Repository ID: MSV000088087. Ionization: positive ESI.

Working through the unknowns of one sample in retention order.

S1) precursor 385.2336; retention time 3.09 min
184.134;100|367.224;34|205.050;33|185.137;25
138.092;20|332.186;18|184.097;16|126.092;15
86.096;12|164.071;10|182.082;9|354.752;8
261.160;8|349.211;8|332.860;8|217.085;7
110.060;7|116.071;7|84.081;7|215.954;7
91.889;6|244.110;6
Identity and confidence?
Neutral losses: H2O to 367.224. By mass alone: 138.092 C8H12NO+, 126.092 C7H12NO+, 116.071 C5H10NO2+, 110.060 C6H8NO+, 86.096 C5H12N+, 84.081 C5H10N+.

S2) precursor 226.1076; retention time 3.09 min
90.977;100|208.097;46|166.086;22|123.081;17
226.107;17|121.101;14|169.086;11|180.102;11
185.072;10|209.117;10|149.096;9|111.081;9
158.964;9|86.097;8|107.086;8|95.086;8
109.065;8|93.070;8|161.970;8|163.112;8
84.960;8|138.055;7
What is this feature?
Likely formula C11H15NO4 ([M+H]+, ion C11H16NO4+). Estimated probability 0.96.

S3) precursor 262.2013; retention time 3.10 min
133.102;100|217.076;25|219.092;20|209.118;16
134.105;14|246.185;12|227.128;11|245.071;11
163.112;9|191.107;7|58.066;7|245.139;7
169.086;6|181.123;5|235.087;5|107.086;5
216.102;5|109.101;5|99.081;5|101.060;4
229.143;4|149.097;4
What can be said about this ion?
Tentative composition C13H28NO4+.

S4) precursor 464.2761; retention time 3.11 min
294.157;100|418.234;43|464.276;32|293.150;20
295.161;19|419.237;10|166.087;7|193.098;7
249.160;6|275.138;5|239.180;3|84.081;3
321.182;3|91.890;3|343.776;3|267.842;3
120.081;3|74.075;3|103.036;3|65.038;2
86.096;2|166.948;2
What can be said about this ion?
Neutral losses: C2H6O to 418.234. By mass alone: 166.087 C9H12NO2+.

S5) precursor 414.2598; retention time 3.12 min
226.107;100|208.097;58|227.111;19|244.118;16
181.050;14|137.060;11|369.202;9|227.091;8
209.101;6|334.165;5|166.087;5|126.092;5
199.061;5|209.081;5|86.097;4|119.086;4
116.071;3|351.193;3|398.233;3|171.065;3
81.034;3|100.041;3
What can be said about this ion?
Ranked ion formulas (unconfirmed): C20H36N3O6+ (score 0.67, explains 91%). If right, neutral C20H35N3O6, [M+H]+. By mass alone: 166.087 C9H12NO2+, 137.060 C8H9O2+.

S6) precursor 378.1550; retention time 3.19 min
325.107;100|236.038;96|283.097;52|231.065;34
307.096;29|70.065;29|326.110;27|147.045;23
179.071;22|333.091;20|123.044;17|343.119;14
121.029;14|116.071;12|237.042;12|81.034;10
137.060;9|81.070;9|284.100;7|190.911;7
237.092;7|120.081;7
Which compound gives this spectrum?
Composition C19H24NO7+; not identified further. A better scan would help confirm this. Estimated probability 0.96.

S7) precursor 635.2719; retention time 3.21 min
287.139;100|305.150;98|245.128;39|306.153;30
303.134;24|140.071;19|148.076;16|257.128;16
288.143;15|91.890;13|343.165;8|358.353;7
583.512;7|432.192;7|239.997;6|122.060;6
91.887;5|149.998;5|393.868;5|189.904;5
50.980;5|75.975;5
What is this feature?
Likely formula C33H38N4O9 ([M+H]+, ion C33H39N4O9+). Estimated probability 0.73.

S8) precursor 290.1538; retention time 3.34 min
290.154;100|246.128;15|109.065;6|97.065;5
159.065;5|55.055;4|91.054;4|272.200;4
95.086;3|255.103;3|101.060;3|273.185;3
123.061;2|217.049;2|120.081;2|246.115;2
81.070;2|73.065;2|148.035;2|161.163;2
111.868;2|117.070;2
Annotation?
Tentative composition C20H20NO+. A better scan would help confirm this. Estimated probability 0.86.

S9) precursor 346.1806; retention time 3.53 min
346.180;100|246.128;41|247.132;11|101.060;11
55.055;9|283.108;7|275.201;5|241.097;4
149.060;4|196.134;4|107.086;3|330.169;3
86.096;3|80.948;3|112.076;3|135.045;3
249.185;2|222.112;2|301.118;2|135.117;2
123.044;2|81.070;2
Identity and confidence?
Tentative composition C23H24NO2+. Another ion of the same compound would help confirm this. Estimated probability 0.52.

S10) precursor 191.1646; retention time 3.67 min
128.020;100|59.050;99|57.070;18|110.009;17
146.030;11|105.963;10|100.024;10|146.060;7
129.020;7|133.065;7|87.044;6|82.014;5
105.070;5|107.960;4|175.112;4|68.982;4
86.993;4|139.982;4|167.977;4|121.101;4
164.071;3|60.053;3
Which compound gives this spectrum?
Likely formula C10H22O3 ([M+H]+, ion C10H23O3+). Much of the strong signal is not assigned to this ion.

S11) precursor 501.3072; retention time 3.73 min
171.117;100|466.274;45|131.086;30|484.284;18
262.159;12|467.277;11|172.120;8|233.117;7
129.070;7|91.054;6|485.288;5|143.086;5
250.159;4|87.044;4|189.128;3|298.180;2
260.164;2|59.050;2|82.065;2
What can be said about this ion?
By mass alone: 171.117 C13H15+, 131.086 C10H11+, 129.070 C10H9+, 91.054 C7H7+.

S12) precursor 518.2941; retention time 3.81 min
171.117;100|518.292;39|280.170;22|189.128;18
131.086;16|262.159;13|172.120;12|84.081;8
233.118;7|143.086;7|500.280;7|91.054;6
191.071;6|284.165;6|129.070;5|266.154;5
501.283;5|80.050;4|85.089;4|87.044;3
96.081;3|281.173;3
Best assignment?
Ranked ion formulas (unconfirmed): C29H44NO5S+ (score 0.75, explains 87%). By mass alone: 171.117 C13H15+, 143.086 C11H11+, 131.086 C10H11+, 91.054 C7H7+, 84.081 C5H10N+.

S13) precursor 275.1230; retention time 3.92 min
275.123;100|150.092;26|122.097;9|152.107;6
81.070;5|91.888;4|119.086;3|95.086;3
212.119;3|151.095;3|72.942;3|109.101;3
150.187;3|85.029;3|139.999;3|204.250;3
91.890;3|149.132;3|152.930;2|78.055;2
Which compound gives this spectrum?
Ranked ion formulas (unconfirmed): C11H19N2O6+ (score 0.17, explains 56%). By mass alone: 150.092 C9H12NO+, 122.097 C8H12N+, 119.086 C9H11+, 109.101 C8H13+, 95.086 C7H11+, 85.029 C4H5O2+, 81.070 C6H9+, 78.055 C2H8NO2+.

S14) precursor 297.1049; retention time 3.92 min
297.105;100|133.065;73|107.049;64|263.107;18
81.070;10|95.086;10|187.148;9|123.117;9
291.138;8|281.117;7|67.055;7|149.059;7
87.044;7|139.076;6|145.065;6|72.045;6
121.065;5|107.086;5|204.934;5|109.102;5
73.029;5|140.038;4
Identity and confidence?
By mass alone: 139.076 C8H11O2+, 107.086 C8H11+, 107.049 C7H7O+, 95.086 C7H11+, 87.044 C4H7O2+, 81.070 C6H9+, 72.045 C3H6NO+, 67.055 C5H7+.

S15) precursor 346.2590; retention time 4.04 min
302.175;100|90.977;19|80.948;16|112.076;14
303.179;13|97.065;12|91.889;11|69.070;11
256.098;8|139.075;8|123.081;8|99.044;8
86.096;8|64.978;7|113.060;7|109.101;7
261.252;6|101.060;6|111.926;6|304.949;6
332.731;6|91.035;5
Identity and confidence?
Composition C18H36NO5+; not identified further. A better scan would help confirm this. Much of the strong signal is not assigned to this ion.

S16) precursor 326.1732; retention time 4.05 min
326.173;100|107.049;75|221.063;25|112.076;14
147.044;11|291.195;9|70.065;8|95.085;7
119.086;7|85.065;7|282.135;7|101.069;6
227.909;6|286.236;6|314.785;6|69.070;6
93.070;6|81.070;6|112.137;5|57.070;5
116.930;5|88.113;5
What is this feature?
Likely formula C18H25NO3 ([M+Na]+, ion C18H25NNaO3+). Another ion of the same compound would help confirm this. Estimated probability 0.79.

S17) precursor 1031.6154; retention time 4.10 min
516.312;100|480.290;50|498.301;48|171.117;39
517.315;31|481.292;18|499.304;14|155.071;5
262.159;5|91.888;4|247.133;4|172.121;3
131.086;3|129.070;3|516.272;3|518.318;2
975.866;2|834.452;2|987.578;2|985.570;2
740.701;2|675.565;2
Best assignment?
The ion at 516.312 would be the monomer if this is a proton-bound dimer. By mass alone: 171.117 C13H15+, 155.071 C8H11O3+.

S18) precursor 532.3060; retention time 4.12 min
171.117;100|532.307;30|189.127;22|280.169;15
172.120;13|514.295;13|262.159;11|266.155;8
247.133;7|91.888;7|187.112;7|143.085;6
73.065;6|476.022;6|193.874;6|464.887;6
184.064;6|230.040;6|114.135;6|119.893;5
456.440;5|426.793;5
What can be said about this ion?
Likely formula C33H41NO5 ([M+H]+, ion C33H42NO5+). Estimated probability 0.79.
Candidates for C33H41NO5 [M+H]+, with the chance of each: COC(=O)C(C)(C)c1ccc(C(O)CCC[N+]2([O-])CCC(C(O)(c3ccccc3)c3ccccc3)CC2)cc1 (in silico) (14%); not listed (86%)

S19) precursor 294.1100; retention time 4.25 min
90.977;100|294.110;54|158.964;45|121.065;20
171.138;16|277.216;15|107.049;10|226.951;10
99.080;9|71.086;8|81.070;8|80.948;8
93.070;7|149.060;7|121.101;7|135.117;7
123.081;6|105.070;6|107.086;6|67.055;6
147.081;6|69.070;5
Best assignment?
Composition C16H17NNaO3+; not identified further. Another ion of the same compound would help confirm this. Much of the strong signal is not assigned to this ion.

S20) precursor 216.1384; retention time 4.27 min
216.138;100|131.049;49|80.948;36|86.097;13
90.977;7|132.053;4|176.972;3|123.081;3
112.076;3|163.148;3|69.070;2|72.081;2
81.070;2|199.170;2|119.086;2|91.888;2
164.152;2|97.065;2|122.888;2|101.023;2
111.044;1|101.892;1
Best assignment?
Tentative composition C14H18NO+. This spectrum alone may not be enough to confirm it. Estimated probability 0.82.
Candidates for C14H17NO [M+H]+, with the chance of each: N-Cinnamoylpiperidine, O=C(C=Cc1ccccc1)N1CCCCC1 (47%); not listed (53%)

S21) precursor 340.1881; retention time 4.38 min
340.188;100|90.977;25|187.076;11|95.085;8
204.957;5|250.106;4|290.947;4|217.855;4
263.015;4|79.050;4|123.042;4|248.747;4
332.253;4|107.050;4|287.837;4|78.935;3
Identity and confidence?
Composition C19H27NNaO3+; not identified further. Another ion of the same compound would help confirm this.

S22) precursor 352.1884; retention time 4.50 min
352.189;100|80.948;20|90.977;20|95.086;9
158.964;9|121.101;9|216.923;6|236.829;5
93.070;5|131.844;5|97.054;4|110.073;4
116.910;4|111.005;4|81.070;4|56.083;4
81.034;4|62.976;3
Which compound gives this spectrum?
Composition C20H27NNaO3+; not identified further. Another ion of the same compound would help confirm this.
